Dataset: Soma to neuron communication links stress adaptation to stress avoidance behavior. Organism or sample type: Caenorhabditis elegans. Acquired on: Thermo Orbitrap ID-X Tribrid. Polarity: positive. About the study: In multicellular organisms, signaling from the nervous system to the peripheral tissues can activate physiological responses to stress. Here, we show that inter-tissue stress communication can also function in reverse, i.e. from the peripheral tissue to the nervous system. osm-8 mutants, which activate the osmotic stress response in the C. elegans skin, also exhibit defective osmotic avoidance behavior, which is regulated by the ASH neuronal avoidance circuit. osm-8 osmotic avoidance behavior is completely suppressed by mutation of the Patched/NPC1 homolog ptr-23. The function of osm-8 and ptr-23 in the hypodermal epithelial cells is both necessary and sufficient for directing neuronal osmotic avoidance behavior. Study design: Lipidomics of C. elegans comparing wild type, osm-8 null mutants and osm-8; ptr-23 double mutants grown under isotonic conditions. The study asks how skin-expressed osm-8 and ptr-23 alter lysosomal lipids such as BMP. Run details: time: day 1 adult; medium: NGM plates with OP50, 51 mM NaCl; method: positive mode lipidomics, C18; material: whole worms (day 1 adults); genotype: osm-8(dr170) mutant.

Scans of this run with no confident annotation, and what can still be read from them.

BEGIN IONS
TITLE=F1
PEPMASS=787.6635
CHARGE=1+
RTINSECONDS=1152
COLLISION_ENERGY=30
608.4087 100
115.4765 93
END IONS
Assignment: Best ion formula, uncertain: C49H88NO6+. What was isolated is the M+1 isotope of that ion.

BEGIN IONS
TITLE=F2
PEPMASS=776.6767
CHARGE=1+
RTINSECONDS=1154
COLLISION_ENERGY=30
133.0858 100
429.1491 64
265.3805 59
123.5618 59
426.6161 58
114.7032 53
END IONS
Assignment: The ion is C48H90NO6+. A better scan would help confirm this. Much of the strong signal is not assigned to this ion.

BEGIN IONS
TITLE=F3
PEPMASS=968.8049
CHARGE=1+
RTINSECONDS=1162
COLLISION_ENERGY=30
282.2791 100 C18H36NO+
365.0284 6
END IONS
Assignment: The ion is C57H111NO8P+. Class: Glycerophospholipids. A better scan would help confirm this.
Structure candidates for C57H110NO8P [M+H]+, most likely first: CCCCCCCCC=CCCCCCCCC(=O)OC(COC=CCCCCCCCCCCCCCCCC)COP(=O)(O)OCCNC(=O)CCCCCCCCCCCCCCC: 0.15; CCCCC=CCCCCCCCC(=O)OC(COC=CCCCCCCCCCCCCCCCCCCCC)COP(=O)(O)OCCNC(=O)CCCCCCCCCCCCCCC: 0.06; CCCCCCC=CCCCCCCCC(=O)OC(COC=CCCCCCCCCCCCCCCCCCC)COP(=O)(O)OCCNC(=O)CCCCCCCCCCCCCCC: 0.06; CCCCCCCCC=CCCCCCCCCCCCC(=O)OC(COC=CCCCCCCCCCCCC)COP(=O)(O)OCCNC(=O)CCCCCCCCCCCCCCC: 0.04; CCCCCCCCCC=CCCCCC(=O)OC(COC=CCCCCCCCCCCCCCCCCCC)COP(=O)(O)OCCNC(=O)CCCCCCCCCCCCCCC: 0.04; none of these: 0.65
